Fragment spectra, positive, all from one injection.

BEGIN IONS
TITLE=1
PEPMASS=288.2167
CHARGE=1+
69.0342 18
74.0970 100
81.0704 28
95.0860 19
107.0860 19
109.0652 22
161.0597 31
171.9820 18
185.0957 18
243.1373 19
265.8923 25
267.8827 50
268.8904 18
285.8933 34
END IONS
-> Ion formula C15H30NO4+; adduct and structure open. It comes off at 3.1 min.

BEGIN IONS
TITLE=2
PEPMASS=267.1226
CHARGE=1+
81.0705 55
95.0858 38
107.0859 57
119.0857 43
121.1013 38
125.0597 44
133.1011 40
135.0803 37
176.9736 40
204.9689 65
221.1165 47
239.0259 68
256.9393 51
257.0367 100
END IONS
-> Ion C14H19O5+, likely [M+H]+ of C14H18O5; structure open. (p = 0.91). It comes off at 3.1 min.
Structure candidates for C14H18O5 [M+H]+, most likely first: 0.06 Sapidolide A, C=CC1C2C(=O)OC1C1(O)OCC3CCC2(O)C31C; 0.04 CC(O)=C1C(=O)OCC1(C)C1(C)OC(=O)C(C)=C1C; 0.90 not listed
Peak formulas, by exact mass: 81.0705 = C6H9+; 95.0858 = C7H11+; 107.0859 = C8H11+; 119.0857 = C9H11+; 125.0597 = C7H9O2+; 135.0803 = C9H11O+

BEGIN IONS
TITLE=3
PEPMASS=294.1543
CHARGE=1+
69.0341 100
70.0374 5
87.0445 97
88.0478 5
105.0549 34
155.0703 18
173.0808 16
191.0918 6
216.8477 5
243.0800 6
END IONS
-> [M+NH4]+ of C12H20O7; a weak lead is 3R-[3R-(3R-Hydroxybutyryloxy)-butyryloxy)buteric acid, CC(O)CC(=O)OC(C)CC(=O)OC(C)CC(=O)O or something close to it. (p = 0.51). It comes off at 3.1 min.
Structure candidates for C12H20O7 [M+NH4]+, most likely first: 0.38 3R-[3R-(3R-Hydroxybutyryloxy)-butyryloxy)buteric acid, CC(O)CC(=O)OC(C)CC(=O)OC(C)CC(=O)O; 0.06 2-[3-(4-hydroxybutanoyloxy)butanoyloxy]butanoic acid, CCC(OC(=O)CC(C)OC(=O)CCCO)C(=O)O; 0.56 not listed
Peak formulas, by exact mass: 69.0341 = C4H5O+; 87.0445 = C4H7O2+; 105.0549 = C4H9O3+; 155.0703 = C8H11O3+; 173.0808 = C8H13O4+; 191.0918 = C8H15O5+

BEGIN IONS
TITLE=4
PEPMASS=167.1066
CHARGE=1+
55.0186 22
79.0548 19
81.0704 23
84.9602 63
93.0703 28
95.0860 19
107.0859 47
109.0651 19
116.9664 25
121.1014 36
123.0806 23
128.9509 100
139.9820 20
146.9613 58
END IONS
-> Ion C10H15O2+, likely [M+H]+ of C10H14O2; structure open. (p = 0.94). It comes off at 3.1 min.
Peak formulas, by exact mass: 55.0186 = C3H3O+; 79.0548 = C6H7+ (loss of C4H8O2); 81.0704 = C6H9+ (loss of C4H6O2); 93.0703 = C7H9+ (loss of C3H6O2); 95.0860 = C7H11+ (loss of C3H4O2); 107.0859 = C8H11+ (loss of C2H4O2); 109.0651 = C7H9O+ (loss of C3H6O); 123.0806 = C8H11O+ (loss of C2H4O)

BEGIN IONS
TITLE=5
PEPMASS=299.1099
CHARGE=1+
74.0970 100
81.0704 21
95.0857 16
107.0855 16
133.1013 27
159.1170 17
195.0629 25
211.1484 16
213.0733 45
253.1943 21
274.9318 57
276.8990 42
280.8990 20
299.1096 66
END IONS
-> Ion C12H20NaO7+, likely [M+Na]+ of C12H20O7; structure open. A better scan would help confirm this. (p = 0.93). It comes off at 3.1 min.
Structure candidates for C12H20O7 [M+Na]+, most likely first: 0.26 3R-[3R-(3R-Hydroxybutyryloxy)-butyryloxy)buteric acid, CC(O)CC(=O)OC(C)CC(=O)OC(C)CC(=O)O; 0.74 not listed
Peak formulas, by exact mass: 81.0704 = C6H9+; 95.0857 = C7H11+; 107.0855 = C8H11+; 195.0629 = C8H12NaO4+; 213.0733 = C8H14NaO5+ (loss of C4H6O2); 299.1096 = C12H20NaO7+ precursor

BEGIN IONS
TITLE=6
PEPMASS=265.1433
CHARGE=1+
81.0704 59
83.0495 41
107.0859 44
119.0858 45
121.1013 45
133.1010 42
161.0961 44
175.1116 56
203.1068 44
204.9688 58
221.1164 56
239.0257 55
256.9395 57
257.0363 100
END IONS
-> Ion C15H21O4+, likely [M+H]+ of C15H20O4; structure open. (p = 0.82). It comes off at 3.1 min.
Peak formulas, by exact mass: 81.0704 = C6H9+; 83.0495 = C5H7O+; 107.0859 = C8H11+; 119.0858 = C9H11+; 161.0961 = C11H13O+; 175.1116 = C12H15O+ (loss of C3H6O3); 203.1068 = C13H15O2+ (loss of C2H6O2)

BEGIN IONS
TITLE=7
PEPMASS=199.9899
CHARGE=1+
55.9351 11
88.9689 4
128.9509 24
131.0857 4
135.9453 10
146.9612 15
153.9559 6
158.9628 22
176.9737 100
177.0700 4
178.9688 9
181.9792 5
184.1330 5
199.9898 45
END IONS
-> Reads as inorganic or metal-containing ion. (p = 0.80). It comes off at 3.1 min.

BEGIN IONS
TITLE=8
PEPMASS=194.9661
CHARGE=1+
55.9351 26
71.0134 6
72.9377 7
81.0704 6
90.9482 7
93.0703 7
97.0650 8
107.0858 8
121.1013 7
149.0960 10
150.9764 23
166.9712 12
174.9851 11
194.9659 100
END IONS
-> Precursor loses CO to 166.9712, CO2 to 150.9764. Formula: undetermined. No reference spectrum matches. It comes off at 3.2 min.

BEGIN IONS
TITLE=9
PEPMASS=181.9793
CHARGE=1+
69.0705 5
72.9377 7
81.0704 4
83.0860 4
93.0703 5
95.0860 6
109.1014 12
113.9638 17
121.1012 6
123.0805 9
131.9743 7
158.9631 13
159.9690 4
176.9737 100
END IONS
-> Reads as inorganic or metal-containing ion. (p = 0.80). It comes off at 3.2 min.

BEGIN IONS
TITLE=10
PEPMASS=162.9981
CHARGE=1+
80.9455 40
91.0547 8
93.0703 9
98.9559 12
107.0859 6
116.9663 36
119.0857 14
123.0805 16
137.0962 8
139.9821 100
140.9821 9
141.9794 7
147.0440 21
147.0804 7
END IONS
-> Reads as inorganic or metal-containing ion. A better scan would help confirm this. (p = 0.78). It comes off at 3.2 min.

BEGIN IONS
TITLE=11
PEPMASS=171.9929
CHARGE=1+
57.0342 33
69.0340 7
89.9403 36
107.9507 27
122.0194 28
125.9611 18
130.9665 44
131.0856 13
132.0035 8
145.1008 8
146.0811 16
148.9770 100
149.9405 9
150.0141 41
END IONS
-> Probably not a sample metabolite as such: iron adduct ion, FeC4H8N2O2+. A better scan would help confirm this. (p = 0.92). It comes off at 3.2 min.

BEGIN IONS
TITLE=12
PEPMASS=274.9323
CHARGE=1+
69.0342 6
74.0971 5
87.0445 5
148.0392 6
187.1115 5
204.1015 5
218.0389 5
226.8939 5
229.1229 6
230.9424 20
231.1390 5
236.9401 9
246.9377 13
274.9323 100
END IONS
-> Precursor loses CO to 246.9377, CO2 to 230.9424. Formula: undetermined. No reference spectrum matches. It comes off at 3.2 min.

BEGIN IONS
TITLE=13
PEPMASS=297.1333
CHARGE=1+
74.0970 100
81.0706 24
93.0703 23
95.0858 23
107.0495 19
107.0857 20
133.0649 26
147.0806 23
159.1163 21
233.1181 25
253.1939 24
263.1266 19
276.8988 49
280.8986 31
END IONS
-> Ion C15H21O6+, likely [M+H]+ of C15H20O6; structure open. (p = 0.92). It comes off at 3.2 min.
Peak formulas, by exact mass: 81.0706 = C6H9+; 93.0703 = C7H9+; 95.0858 = C7H11+; 107.0495 = C7H7O+; 107.0857 = C8H11+; 133.0649 = C9H9O+; 147.0806 = C10H11O+; 159.1163 = C12H15+; 233.1181 = C14H17O3+ (loss of CH2O2 + H2O)

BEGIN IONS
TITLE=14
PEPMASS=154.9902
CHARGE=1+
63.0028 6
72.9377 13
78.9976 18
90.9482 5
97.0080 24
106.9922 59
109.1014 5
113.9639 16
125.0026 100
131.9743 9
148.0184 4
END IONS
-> Probably not a sample metabolite as such: iron adduct ion, FeC4H7N2O+. A better scan would help confirm this. (p = 0.89). It comes off at 3.2 min.

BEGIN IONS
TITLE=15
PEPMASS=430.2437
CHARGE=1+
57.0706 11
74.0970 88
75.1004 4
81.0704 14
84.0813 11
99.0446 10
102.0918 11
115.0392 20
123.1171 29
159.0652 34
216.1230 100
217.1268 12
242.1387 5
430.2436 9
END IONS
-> [M+H]+ of C21H35NO8; a weak lead is COC(=O)CCC(=O)OCCN1C(C)(C)CC(OC(=O)CCC(=O)OC)CC1(C)C or something close to it. (p = 0.51). It comes off at 3.2 min.
Structure candidates for C21H35NO8 [M+H]+, most likely first: 0.30 COC(=O)CCC(=O)OCCN1C(C)(C)CC(OC(=O)CCC(=O)OC)CC1(C)C; 0.09 CC1(C)CC(OC(=O)CCCC(=O)O)CC(C)(C)N1CCOC(=O)CCCC(=O)O (in silico); 0.61 not listed
Peak formulas, by exact mass: 57.0706 = C4H9+; 74.0970 = C4H12N+; 81.0704 = C6H9+; 84.0813 = C5H10N+; 99.0446 = C5H7O2+; 102.0918 = C5H12NO+; 115.0392 = C5H7O3+; 123.1171 = C9H15+; 159.0652 = C7H11O4+; 216.1230 = C10H18NO4+; 242.1387 = C12H20NO4+; 430.2436 = C21H36NO8+ precursor

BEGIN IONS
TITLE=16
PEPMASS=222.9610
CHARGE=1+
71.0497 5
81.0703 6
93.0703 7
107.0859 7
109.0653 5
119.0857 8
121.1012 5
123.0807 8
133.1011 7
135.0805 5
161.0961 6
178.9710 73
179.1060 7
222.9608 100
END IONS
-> Precursor loses CO2 to 178.9710. Formula: undetermined. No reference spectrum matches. It comes off at 3.2 min.

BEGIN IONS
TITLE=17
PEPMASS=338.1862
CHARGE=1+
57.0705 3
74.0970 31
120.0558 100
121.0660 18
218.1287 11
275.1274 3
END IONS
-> Formula candidates: C20H24N3O2+, score 0.81. If right, neutral C20H23N3O2, [M+H]+. Under C20H24N3O2+: fragments: 218.1287 C12H16N3O+, 121.0660 C8H9O+, 120.0558 C6H6N3+, 74.0970 C4H12N+. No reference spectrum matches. It comes off at 3.2 min.

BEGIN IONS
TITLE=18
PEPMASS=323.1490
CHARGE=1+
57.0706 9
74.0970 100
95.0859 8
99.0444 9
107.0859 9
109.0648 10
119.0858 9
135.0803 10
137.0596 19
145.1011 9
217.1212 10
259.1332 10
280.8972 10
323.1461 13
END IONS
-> Ion C17H23O6+, likely [M+H]+ of C17H22O6; structure open. Much of the strong signal is not assigned to this ion. It comes off at 3.2 min.

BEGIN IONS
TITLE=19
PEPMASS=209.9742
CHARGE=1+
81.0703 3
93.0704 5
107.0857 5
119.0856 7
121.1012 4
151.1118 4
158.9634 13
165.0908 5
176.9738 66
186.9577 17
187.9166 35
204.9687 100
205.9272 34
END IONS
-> Formula: undetermined. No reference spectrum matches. It comes off at 3.2 min.

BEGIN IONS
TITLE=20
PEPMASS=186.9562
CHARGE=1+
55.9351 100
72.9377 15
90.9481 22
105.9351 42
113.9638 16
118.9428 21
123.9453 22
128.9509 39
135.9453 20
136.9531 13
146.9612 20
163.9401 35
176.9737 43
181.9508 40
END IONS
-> Reads as inorganic or metal-containing ion. (p = 0.80). It comes off at 3.2 min.

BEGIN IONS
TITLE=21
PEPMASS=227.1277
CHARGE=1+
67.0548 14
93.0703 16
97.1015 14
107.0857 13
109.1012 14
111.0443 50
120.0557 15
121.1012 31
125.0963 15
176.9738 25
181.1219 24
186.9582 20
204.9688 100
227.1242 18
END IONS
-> Ion C12H19O4+, likely [M+H]+ of C12H18O4; structure open. (p = 0.82). It comes off at 3.2 min.
Peak formulas, by exact mass: 67.0548 = C5H7+; 93.0703 = C7H9+; 97.1015 = C7H13+; 107.0857 = C8H11+; 109.1012 = C8H13+; 111.0443 = C6H7O2+; 125.0963 = C8H13O+; 181.1219 = C11H17O2+ (loss of CH2O2)

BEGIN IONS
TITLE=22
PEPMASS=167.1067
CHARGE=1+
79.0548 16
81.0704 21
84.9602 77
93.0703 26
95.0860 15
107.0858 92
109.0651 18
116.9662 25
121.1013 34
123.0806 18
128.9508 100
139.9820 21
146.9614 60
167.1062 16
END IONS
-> Ion C10H15O2+, likely [M+H]+ of C10H14O2; structure open. Much of the strong signal is not assigned to this ion. It comes off at 3.2 min.

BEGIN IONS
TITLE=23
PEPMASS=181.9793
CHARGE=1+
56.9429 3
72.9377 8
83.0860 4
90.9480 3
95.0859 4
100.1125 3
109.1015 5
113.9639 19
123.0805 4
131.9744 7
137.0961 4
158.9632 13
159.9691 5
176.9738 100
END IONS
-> Reads as inorganic or metal-containing ion. (p = 0.80). It comes off at 3.3 min.

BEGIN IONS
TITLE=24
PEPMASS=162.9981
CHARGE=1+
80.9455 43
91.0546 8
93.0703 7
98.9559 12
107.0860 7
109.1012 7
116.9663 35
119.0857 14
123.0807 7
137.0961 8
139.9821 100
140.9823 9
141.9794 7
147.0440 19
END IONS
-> Reads as inorganic or metal-containing ion. A better scan would help confirm this. (p = 0.78). It comes off at 3.3 min.

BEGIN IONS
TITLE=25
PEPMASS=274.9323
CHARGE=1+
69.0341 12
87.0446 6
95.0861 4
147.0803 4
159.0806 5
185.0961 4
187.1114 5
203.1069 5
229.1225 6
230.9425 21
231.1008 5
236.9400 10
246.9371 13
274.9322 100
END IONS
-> Precursor loses CO to 246.9371, CO2 to 230.9425. Small ions: 69.0341 C4H5O+. Formula: undetermined. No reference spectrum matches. It comes off at 3.3 min.

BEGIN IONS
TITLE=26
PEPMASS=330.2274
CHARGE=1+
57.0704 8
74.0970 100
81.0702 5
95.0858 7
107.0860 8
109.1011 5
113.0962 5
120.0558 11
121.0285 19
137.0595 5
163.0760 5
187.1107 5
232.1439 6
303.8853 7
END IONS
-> Ion formula probably C17H32NO5+. (p = 0.57). It comes off at 3.3 min.
Peak formulas, by exact mass: 57.0704 = C4H9+; 74.0970 = C4H12N+; 81.0702 = C6H9+; 95.0858 = C7H11+; 107.0860 = C8H11+; 109.1011 = C8H13+; 113.0962 = C7H13O+; 121.0285 = C7H5O2+; 137.0595 = C8H9O2+; 163.0760 = C10H11O2+

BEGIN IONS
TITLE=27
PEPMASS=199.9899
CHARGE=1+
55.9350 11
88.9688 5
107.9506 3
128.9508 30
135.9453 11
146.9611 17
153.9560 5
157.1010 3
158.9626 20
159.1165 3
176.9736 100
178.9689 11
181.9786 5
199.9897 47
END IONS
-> Reads as inorganic or metal-containing ion. (p = 0.80). It comes off at 3.3 min.

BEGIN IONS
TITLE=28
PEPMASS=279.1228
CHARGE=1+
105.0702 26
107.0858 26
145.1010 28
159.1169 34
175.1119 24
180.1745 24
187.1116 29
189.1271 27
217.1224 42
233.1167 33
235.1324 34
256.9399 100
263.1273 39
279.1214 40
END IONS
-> Ion formula C15H19O5+; adduct and structure open. (p = 1.00). It comes off at 3.3 min.
Peak formulas, by exact mass: 105.0702 = C8H9+; 107.0858 = C8H11+; 145.1010 = C11H13+; 159.1169 = C12H15+; 175.1119 = C12H15O+; 187.1116 = C13H15O+ (loss of C2H4O4); 189.1271 = C13H17O+ (loss of C2H2O4); 217.1224 = C14H17O2+ (loss of CH2O3); 233.1167 = C14H17O3+ (loss of CH2O2); 235.1324 = C14H19O3+ (loss of CO2); 279.1214 = C15H19O5+ precursor

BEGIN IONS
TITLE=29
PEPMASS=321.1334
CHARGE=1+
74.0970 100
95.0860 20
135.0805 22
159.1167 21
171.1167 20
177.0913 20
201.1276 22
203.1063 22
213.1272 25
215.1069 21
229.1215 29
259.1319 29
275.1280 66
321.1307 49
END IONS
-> Ion C17H21O6+, likely [M+H]+ of C17H20O6; structure open. (p = 0.82). It comes off at 3.3 min.
Structure candidates for C17H20O6 [M+H]+, most likely first: 0.08 CC1(C)CC2(O)C(=O)OC3OC45CCCC46C(CC1C326)OC5=O; 0.03 Oidiolactone A, COC1OC(=O)C=C2C3(C)CCCC4(C)C(=O)OC(C43)C3OC213; 0.03 Oidiolactone I, COC(=O)C=C1C2(C)CCCC3(C)C(=O)OC(C32)C2OC12C=O; 0.86 not listed
Peak formulas, by exact mass: 95.0860 = C7H11+; 135.0805 = C9H11O+; 159.1167 = C12H15+; 171.1167 = C13H15+; 177.0913 = C11H13O2+; 201.1276 = C14H17O+; 203.1063 = C13H15O2+; 213.1272 = C15H17O+; 215.1069 = C14H15O2+; 275.1280 = C16H19O4+ (loss of CH2O2); 321.1307 = C17H21O6+ precursor

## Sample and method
Source given for the study: environmental samples
Instrument: Q Exactive HF
Preparation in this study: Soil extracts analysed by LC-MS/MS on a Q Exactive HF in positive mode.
Setting: forest
Material: forest soil
Method: positive mode LC-MS/MS, Q Exactive HF
Data set: Tuebingen Forest Soil Meta-Metabolome
